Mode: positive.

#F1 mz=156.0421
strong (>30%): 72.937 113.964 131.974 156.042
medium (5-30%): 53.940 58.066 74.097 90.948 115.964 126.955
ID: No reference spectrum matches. No confident formula. By mass alone: 58.066 C3H8N+. Retention 10 s.

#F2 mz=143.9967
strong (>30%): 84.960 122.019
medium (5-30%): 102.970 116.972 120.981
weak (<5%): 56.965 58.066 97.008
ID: Likely inorganic or metal-containing ion. A better scan would help confirm this. Estimated probability 0.77. Retention 15 s.

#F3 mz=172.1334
strong (>30%): 74.060 [C3H8NO+ (C6H10O lost)] 148.977
medium (5-30%): 69.070 [C5H9+] 86.097 [C5H12N+ (C4H6O2 lost)] 89.940 107.950 125.961 130.966 150.014 172.133 [C9H18NO2+ (precursor)]
ID: Ion formula probably C9H18NO2+. This spectrum alone may not be enough to confirm it. Estimated probability 0.60. Retention 55 s.
Possible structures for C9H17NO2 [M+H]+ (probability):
0.42 CC1(C)CC(=O)CC(C)(C)N1O
0.58 something else

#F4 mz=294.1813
strong (>30%): 84.081 [C5H10N+]
medium (5-30%): 129.102 [C6H13N2O+] 147.113 [C6H15N2O2+] 277.156 [C15H21N2O3+ (NH3 lost)] 294.182 [C15H24N3O3+ (precursor)]
weak (<5%): 101.107 120.081 130.087 [C6H12NO2+]
ID: Tentatively Lysylphenylalanine, NCCCCC(N)C(=O)NC(Cc1ccccc1)C(=O)O or a related isomer (C15H23N3O3, [M+H]+). Class: Carboxylic acids and derivatives. Estimated probability 0.59. Retention 60 s.
Possible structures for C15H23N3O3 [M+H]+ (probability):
0.59 Lysylphenylalanine, NCCCCC(N)C(=O)NC(Cc1ccccc1)C(=O)O
0.06 phenylalanyllysine, NCCCCC(NC(=O)C(N)Cc1ccccc1)C(=O)O
0.35 something else

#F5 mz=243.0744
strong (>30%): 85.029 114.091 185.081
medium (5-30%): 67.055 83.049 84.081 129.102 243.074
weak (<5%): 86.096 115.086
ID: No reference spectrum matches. Candidate ion formulas, none certain: C6H16N2O6P+ 0.71; C11H12N2NaO3+ 0.09. Top candidate: [M+H]+ of C6H15N2O6P. Under C6H16N2O6P+: peaks explained: 129.102 C6H13N2O+, 115.086 C5H11N2O+, 114.091 C6H12NO+, 85.029 C4H5O2+, 84.081 C5H10N+, 83.049 C5H7O+, 67.055 C5H7+. Retention 71 s.

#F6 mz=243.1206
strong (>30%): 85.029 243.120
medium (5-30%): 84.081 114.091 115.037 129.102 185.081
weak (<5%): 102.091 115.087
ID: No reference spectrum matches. Candidate ion formulas, none certain: C8H15N6O3+ 0.14. By mass alone: 115.087 C5H11N2O+, 114.091 C6H12NO+, 102.091 C5H12NO+, 84.081 C5H10N+. Possible markers: 84.081 (lysine or pipecolate immonium). Retention 80 s.

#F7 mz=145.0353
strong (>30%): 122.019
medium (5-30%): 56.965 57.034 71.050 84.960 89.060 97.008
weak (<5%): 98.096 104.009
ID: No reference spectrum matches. No confident formula. By mass alone: 71.050 C4H7O+. Retention 90 s.

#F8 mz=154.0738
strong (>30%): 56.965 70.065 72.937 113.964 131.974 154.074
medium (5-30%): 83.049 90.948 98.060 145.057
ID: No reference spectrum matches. No confident formula. By mass alone: 98.060 C5H8NO+, 83.049 C5H7O+. Retention 90 s.

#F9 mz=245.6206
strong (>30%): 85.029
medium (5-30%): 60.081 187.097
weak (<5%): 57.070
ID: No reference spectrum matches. No confident formula. Retention 93 s.

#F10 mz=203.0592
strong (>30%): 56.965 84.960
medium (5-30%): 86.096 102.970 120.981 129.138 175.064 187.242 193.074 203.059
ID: Probably not a sample metabolite as such: calcium adduct ion, CaC7H15O4+. Estimated probability 0.73. Retention 120 s.

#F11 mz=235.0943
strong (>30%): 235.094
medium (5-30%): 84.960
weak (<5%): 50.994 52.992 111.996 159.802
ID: Ion formula probably C11H16NaO4+. This ion alone may not settle the call. Retention 127 s.

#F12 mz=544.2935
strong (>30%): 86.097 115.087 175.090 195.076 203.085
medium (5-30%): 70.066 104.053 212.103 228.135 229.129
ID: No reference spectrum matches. No confident formula. By mass alone: 115.087 C5H11N2O+, 86.097 C5H12N+, 70.066 C4H8N+. Possible markers: 86.097 (leucine or isoleucine immonium), 70.066 (proline immonium). Retention 138 s.

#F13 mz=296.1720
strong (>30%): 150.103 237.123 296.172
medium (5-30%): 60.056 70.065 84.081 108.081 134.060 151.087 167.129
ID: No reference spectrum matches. Candidate ion formulas, none certain: C13H22N5O3+ 0.72. Top candidate: [M+H]+ of C13H21N5O3. Under C13H22N5O3+: assigned ions: 237.123 C12H17N2O3+, 167.129 C8H15N4+, 151.087 C8H11N2O+, 150.103 C8H12N3+, 134.060 C8H8NO+, 108.081 C7H10N+, 84.081 C5H10N+, 70.065 C4H8N+. Mass differences fit C5H7NO3 to 167.129. Retention 139 s.

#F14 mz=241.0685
strong (>30%): 181.047 [C7H10NaO4+ (C2H4O2 lost)] 241.069 [C9H14NaO6+ (precursor)]
medium (5-30%): 64.948 70.066 159.066 [C7H11O4+ (C2H3NaO2 lost)]
weak (<5%): 149.098 183.100 188.144
ID: [M+Na]+ of C9H14O6, probably triacetin, CC(=O)OCC(COC(C)=O)OC(C)=O. Class: Glycerolipids. Estimated probability 0.89. Retention 180 s.
Possible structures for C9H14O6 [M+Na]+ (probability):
0.89 triacetin, CC(=O)OCC(COC(C)=O)OC(C)=O
0.11 something else

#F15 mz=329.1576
strong (>30%): 123.042 [C5H8NaO2+] 137.057 [C6H10NaO2+] 181.083 [C8H14NaO3+] 183.063 [C7H12NaO4+] 255.120 [C11H20NaO5+ (C3H6O2 lost)] 329.157 [C14H26NaO7+ (precursor)]
medium (5-30%): 80.024 114.091 125.021 [C4H6NaO3+] 197.078 [C8H14NaO4+]
ID: Likely formula C14H26O7 ([M+Na]+, ion C14H26NaO7+). Estimated probability 0.82. Retention 183 s.

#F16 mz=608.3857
strong (>30%): 89.060 [C4H9O2+ from *CCOCCO] 133.086 [C6H13O3+ from *CCOCCOCCO]
medium (5-30%): 70.066 72.081 84.044 86.097 87.044 [C4H7O2+] 103.856 177.112 [C8H17O4+ from *CCOCCOCCOCCO] 288.880
ID: [M+NH4]+ of C26H54O14, probably HO-PEG13-OH, OCCOCCOCCOCCOCCOCCOCCOCCOCCOCCOCCOCCOCCO. Class: Organooxygen compounds. Estimated probability 0.84. Retention 185 s.
Possible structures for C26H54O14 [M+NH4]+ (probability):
0.84 HO-PEG13-OH, OCCOCCOCCOCCOCCOCCOCCOCCOCCOCCOCCOCCOCCO
0.16 something else

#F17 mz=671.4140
strong (>30%): 70.065 [C4H8N+] 120.081 [C8H10N+] 217.134 [C13H17N2O+] 473.276 [C25H37N4O5+]
medium (5-30%): 72.081 [C4H10N+] 98.060 [C5H8NO+] 126.055 [C6H8NO2+] 245.128 [C14H17N2O2+] 279.170 [C15H23N2O3+] 376.224 [C20H30N3O4+]
ID: Tentatively CC(C)CC(NC(=O)C(Cc1ccccc1)NC(=O)C1CCCN1C(=O)C1CCCN1C(=O)C(NC(=O)C(N)C(C)C)C(C)C)C(=O)O or a related isomer (C35H54N6O7, [M+H]+). Class: Polypeptides. Estimated probability 0.60. Retention 225 s.
Possible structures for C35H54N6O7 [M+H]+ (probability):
0.60 CC(C)CC(NC(=O)C(Cc1ccccc1)NC(=O)C1CCCN1C(=O)C1CCCN1C(=O)C(NC(=O)C(N)C(C)C)C(C)C)C(=O)O
0.04 CCC(C)C(NC(=O)C(Cc1ccccc1)NC(=O)C1CCCN1C(=O)C1CCCN1C(=O)C(NC(=O)C(N)C(C)C)C(C)C)C(=O)O (in silico)
0.36 something else

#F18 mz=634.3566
strong (>30%): 86.097 [C5H12N+]
medium (5-30%): 70.065 [C4H8N+] 112.087 [C5H10N3+] 115.087 [C5H11N2O+] 128.107 [C7H14NO+] 175.119 [C6H15N4O2+] 253.166 [C12H21N4O2+] 305.161 [C15H21N4O3+] 443.298 [C20H39N6O5+] 590.366 [C29H48N7O6+ (CO2 lost)]
ID: Likely formula C30H47N7O8 ([M+H]+, ion C30H48N7O8+). Class: Carboxylic acids and derivatives. Estimated probability 0.82. Retention 235 s.

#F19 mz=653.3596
strong (>30%): 70.065 [C4H8N+] 226.119 [C10H16N3O3+] 340.162
medium (5-30%): 86.096 [C5H12N+] 91.869 101.071 [C4H9N2O+] 115.087 [C5H11N2O+] 198.125 [C9H16N3O2+] 200.140 [C9H18N3O2+] 453.247
ID: Likely formula C29H48N8O9 ([M+H]+, ion C29H49N8O9+). Estimated probability 0.87. Retention 261 s.

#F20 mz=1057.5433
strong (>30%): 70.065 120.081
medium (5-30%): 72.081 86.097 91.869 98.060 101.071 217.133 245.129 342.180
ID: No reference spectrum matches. No confident formula. By mass alone: 120.081 C8H10N+, 101.071 C4H9N2O+, 98.060 C5H8NO+, 86.097 C5H12N+, 72.081 C4H10N+, 70.065 C4H8N+. Possible markers: 120.081 (phenylalanine immonium), 86.097 (leucine or isoleucine immonium), 70.065 (proline immonium). Retention 265 s.

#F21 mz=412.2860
strong (>30%): 76.040 [C2H6NO2+] 158.082 [C7H12NO3+] 209.133 [C16H17+] 227.143 [C16H19O+] 319.242 [C24H31+ (C2H7NO3 lost)] 337.253 [C24H33O+ (C2H5NO2 lost)] 412.285 [C26H38NO3+ (precursor)]
medium (5-30%): 107.086 [C8H11+] 159.117 [C12H15+] 213.163 [C16H21+]
ID: Likely formula C26H41NO5 ([M+H-2H2O]+, ion C26H38NO3+). Class: Steroids and steroid derivatives. Estimated probability 0.90. Retention 273 s.

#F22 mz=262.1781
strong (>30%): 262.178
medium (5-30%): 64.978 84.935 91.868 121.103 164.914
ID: Ion formula C14H25NNaO2+; adduct and structure open. This ion alone may not settle the call. Retention 293 s.

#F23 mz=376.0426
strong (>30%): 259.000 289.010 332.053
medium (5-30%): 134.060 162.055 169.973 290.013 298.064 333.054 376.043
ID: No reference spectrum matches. Candidate ion formulas, none certain: C16H14N3O4S2+ 0.86. Top candidate: [M+H]+ of C16H13N3O4S2. Under C16H14N3O4S2+: fragments: 332.053 C15H14N3O2S2+, 298.064 C15H12N3O2S+, 289.010 C13H9N2O2S2+, 259.000 C12H7N2OS2+, 169.973 C6H4NOS2+, 162.055 C9H8NO2+, 134.060 C8H8NO+. Mass differences fit CO2 to 332.053. Retention 295 s.

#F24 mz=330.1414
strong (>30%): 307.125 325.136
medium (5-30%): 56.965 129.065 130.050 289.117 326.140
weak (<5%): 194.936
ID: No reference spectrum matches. No confident formula. By mass alone: 130.050 C5H8NO3+, 129.065 C5H9N2O2+. Retention 317 s.

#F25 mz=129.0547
strong (>30%): 55.055 [C4H7+ (C2H2O3 lost)] 69.034 [C4H5O+ (C2H4O2 lost)] 83.049 [C5H7O+ (CH2O2 lost)]
medium (5-30%): 59.931 85.007 88.953 111.044 [C6H7O2+ (H2O lost)] 118.967 122.019 129.054 [C6H9O3+ (precursor)]
ID: Ion formula probably C6H9O3+. This spectrum alone may not be enough to confirm it. Estimated probability 0.76. Retention 355 s.
Possible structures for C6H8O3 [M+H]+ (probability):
0.16 2-Acetylbutyrolactone, CC(=O)C1CCOC1=O
0.05 5-acetyloxolan-2-one, CC(=O)C1CCC(=O)O1
0.04 3,3a,4,6a-tetrahydro-2H-furo[2,3-b]furan-5-one, O=C1CC2CCOC2O1
0.75 something else

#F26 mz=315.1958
strong (>30%): 187.112 [C13H15O+] 315.195 [C20H27O3+ (precursor)]
medium (5-30%): 89.112 127.091 188.115 199.112 [C14H15O+] 205.046 269.190 [C19H25O+ (CH2O2 lost)] 289.926
weak (<5%): 72.922
ID: Tentatively CC(C)c1ccc2c(c1)C(=O)CC1C(C)(C(=O)O)CCCC21C (C20H26O3, [M+H]+). A better scan would help confirm this. Estimated probability 0.54. Retention 364 s.
Possible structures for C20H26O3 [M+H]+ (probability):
0.54 CC(C)c1ccc2c(c1)C(=O)CC1C(C)(C(=O)O)CCCC21C
0.03 CCc1c(C)ccc2c1C(=O)CC1C(C)(C(=O)O)CCCC21C
0.43 something else

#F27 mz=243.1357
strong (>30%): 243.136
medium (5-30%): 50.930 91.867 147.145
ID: Ion formula C14H20NaO2+; adduct and structure open. This ion alone may not settle the call. Retention 366 s.

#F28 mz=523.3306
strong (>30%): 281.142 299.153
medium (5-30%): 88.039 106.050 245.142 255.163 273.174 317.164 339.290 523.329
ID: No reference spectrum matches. No confident formula. By mass alone: 106.050 C3H8NO3+, 88.039 C3H6NO2+. Retention 380 s.

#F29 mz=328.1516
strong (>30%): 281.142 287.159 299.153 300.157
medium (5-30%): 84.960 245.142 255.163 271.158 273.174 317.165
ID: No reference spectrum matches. No confident formula. Retention 380 s.

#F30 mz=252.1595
strong (>30%): 233.153 252.159 [C14H22NO3+ (precursor)]
medium (5-30%): 57.070 [C4H9+] 81.070 [C6H9+] 193.084 196.097 [C10H14NO3+ (C4H8 lost)] 234.157 235.157 [C14H21NO2+•]
ID: Tentatively 2,6-Di-tert-butyl-4-nitrophenol, CC(C)(C)c1cc([N+](=O)[O-])cc(C(C)(C)C)c1O (C14H21NO3, [M+H]+). Estimated probability 0.53. Retention 413 s.
Possible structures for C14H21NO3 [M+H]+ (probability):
0.53 2,6-Di-tert-butyl-4-nitrophenol, CC(C)(C)c1cc([N+](=O)[O-])cc(C(C)(C)C)c1O
0.05 2,4-di-tert-butyl-6-nitrophenol, CC(C)(C)c1cc([N+](=O)[O-])c(O)c(C(C)(C)C)c1
0.42 something else

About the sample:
Species: Pseudomonas psychrophila
Acquired on: Q Exactive
Preparation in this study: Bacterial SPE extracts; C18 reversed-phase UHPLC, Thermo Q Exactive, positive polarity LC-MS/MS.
Method: C18 RP, positive, Q Exactive
Project: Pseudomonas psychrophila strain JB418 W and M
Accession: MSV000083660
